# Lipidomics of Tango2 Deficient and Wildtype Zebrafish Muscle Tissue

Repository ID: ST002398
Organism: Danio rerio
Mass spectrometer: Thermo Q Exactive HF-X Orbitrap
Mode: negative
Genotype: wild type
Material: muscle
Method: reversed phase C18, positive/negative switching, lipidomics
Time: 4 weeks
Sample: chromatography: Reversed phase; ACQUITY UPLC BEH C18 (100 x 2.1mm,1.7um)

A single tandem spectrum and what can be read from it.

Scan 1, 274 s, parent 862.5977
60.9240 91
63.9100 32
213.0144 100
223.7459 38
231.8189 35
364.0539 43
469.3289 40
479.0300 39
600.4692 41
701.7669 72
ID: Tentative composition C49H85NO9P-. The spectrum may be mixed.
